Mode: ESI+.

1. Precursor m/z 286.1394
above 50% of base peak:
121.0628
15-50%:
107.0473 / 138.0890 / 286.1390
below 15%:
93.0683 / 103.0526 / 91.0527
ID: Formula candidates: C12H20N3O5+ (score 0.13, explains 55%). RT = 4.4 min

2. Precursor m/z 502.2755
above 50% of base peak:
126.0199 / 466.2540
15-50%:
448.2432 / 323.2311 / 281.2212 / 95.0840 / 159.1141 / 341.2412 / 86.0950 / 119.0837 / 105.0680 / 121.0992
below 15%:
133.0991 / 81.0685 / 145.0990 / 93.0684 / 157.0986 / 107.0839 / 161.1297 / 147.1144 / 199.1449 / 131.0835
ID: Losses from the precursor: 2 H2O to 466.2540, 3 H2O to 448.2432. RT = 4.5 min

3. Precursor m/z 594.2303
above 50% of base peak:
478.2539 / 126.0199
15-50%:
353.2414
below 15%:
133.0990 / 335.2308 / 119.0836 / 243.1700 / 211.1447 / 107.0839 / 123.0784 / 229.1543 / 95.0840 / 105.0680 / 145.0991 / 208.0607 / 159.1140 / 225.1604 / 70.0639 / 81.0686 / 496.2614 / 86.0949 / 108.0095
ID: Best ion formula, uncertain: C30H37NNaO10+. RT = 4.6 min

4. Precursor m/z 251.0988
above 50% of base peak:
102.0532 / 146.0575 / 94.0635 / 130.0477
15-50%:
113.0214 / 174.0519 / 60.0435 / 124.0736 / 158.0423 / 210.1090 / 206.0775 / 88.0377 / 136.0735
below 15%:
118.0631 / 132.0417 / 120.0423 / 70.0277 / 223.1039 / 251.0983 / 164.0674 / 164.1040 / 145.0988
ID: Losses from the precursor: CH3NO to 206.0775. By mass alone: 60.0435 C2H6NO+. RT = 4.4 min

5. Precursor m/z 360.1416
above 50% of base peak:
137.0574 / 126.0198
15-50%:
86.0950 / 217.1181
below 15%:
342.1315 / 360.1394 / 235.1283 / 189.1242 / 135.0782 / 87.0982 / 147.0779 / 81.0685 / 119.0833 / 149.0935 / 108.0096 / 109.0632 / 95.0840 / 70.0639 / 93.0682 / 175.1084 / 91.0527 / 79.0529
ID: Best ion formula, uncertain: C17H23NNaO6+. RT = 4.4 min

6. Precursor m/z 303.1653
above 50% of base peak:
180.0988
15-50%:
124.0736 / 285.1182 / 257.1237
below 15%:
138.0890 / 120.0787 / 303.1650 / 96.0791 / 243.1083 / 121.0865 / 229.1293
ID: Losses from the precursor: C2H6O to 257.1237. By mass alone: 121.0865 C5H13O3+. RT = 4.4 min

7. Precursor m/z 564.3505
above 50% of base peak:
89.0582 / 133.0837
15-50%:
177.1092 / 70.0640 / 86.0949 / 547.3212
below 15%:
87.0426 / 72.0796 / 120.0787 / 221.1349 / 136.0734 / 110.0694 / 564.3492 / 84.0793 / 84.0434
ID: No confident match or formula. RT = 4.3 min

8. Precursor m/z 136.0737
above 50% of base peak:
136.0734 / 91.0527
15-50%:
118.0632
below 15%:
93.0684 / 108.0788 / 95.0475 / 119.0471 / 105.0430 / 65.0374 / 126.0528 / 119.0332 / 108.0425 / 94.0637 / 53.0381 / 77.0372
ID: Losses from the precursor: H2O to 118.0632, CO to 108.0788, HNCO to 93.0684, CH3NO to 91.0527. By mass alone: 53.0381 C4H5+. RT = 4.1 min

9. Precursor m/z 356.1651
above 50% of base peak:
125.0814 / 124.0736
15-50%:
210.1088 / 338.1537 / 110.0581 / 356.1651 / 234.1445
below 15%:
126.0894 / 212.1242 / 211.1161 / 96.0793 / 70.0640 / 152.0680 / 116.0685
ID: Losses from the precursor: H2O to 338.1537. By mass alone: 125.0814 C5H9N4+. RT = 4.4 min

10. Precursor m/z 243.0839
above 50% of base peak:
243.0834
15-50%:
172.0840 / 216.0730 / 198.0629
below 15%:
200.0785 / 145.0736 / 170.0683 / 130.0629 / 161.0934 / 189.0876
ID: Losses from the precursor: HCN to 216.0730, HNCO to 200.0785, CH3NO to 198.0629. RT = 4.5 min

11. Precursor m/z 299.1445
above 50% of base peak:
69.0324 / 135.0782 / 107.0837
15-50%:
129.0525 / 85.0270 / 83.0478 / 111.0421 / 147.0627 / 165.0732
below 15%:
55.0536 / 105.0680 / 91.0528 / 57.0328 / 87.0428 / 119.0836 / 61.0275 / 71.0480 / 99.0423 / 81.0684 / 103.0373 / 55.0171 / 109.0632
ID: By mass alone: 57.0328 C3H5O+, 55.0536 C4H7+. RT = 4.5 min

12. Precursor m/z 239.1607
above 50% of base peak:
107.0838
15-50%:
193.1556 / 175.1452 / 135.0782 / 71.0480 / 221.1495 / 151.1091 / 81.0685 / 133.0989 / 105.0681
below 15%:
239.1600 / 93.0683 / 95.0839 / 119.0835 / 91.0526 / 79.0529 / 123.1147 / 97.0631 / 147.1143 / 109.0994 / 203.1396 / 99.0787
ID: Losses from the precursor: H2O to 221.1495, CH2O2 to 193.1556, CH2O2 + H2O to 175.1452. RT = 4.2 min

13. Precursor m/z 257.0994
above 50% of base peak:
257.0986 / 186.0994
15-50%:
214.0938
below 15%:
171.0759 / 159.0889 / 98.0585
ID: Losses from the precursor: HNCO to 214.0938. RT = 4.1 min

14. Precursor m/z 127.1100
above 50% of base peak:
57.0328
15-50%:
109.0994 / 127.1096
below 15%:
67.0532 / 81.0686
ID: Losses from the precursor: H2O to 109.0994. By mass alone: 57.0328 C3H5O+. RT = 4.3 min

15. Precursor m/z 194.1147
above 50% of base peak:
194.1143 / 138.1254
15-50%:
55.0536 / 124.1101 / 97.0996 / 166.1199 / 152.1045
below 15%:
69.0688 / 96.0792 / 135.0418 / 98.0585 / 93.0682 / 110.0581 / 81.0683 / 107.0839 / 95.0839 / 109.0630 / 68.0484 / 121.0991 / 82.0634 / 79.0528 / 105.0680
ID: Best ion formula, uncertain: C9H17NNaO2+. Another ion of the same compound would help confirm this. Estimated probability 0.68. RT = 4.5 min.
Peak formulas, by exact mass: 55.0536: C4H7+; 82.0634: C3H9NNa+; 96.0792: C4H11NNa+ (loss of C5H6O2); 98.0585: C3H9NNaO+ (loss of C6H8O); 109.0630: C5H10NaO+ (loss of C4H7NO); 110.0581: C4H9NNaO+ (loss of C5H8O); 124.1101: C6H15NNa+ (loss of C3H2O2); 135.0418: C6H8NaO2+ (loss of C3H9N); 138.1254: C7H17NNa+ (loss of C2O2); 152.1045: C7H15NNaO+ (loss of C2H2O); 166.1199: C8H17NNaO+ (loss of CO); 194.1143: C9H17NNaO2+ (precursor)

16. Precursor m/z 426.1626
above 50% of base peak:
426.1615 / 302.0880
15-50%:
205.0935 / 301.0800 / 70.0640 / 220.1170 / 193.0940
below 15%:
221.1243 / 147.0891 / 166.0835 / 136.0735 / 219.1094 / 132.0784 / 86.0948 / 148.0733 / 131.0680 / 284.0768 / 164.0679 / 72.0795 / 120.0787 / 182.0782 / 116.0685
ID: Unassigned. RT = 4.1 min

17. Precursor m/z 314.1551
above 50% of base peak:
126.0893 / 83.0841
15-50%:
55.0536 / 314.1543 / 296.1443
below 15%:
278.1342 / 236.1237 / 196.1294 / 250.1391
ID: Losses from the precursor: H2O to 296.1443, 2 H2O to 278.1342. By mass alone: 55.0536 C4H7+. RT = 4.6 min

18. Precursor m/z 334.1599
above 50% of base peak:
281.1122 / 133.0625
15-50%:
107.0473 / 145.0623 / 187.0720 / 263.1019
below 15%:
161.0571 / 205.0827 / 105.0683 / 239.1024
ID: Likely metal adduct ion. Estimated probability 0.56. RT = 4.3 min

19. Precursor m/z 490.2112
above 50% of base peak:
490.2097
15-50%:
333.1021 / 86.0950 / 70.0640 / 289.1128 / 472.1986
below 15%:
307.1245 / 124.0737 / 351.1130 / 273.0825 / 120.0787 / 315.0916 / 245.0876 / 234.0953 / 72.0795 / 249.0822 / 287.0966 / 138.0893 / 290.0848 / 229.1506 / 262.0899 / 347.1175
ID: Best ion formula, uncertain: C26H28N5O5+. This spectrum alone may not be enough to confirm it. Estimated probability 0.55. RT = 4.2 min.
Peak formulas, by exact mass: 124.0737: C5H8N4+•; 138.0893: C6H10N4+•; 245.0876: C8H13N4O5+; 333.1021: C23H13N2O+; 347.1175: C24H15N2O+; 351.1130: C23H15N2O2+; 472.1986: C26H26N5O4+ (loss of H2O); 490.2097: C26H28N5O5+ (precursor)

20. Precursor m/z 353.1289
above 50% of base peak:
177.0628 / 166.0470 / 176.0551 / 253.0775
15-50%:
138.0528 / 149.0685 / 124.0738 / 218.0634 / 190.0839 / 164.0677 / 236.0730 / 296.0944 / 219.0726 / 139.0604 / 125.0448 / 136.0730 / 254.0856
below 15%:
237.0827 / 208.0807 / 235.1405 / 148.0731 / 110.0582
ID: Unassigned. RT = 4.4 min

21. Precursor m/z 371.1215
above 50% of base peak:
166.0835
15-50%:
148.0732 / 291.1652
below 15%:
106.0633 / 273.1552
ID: Best ion formula, uncertain: C17H20N2NaO6+. Another ion of the same compound would help confirm this. Estimated probability 0.54. RT = 4.3 min.
Peak formulas, by exact mass: 106.0633: C5H9NNa+; 148.0732: C7H11NNaO+; 166.0835: C7H13NNaO2+

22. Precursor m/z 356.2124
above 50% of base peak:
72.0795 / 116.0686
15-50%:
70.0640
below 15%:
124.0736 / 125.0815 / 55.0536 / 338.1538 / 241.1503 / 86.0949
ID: By mass alone: 125.0815 C5H9N4+, 55.0536 C4H7+. RT = 4.5 min

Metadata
Species: Mus musculus
Acquired on: Q Exactive
Dataset: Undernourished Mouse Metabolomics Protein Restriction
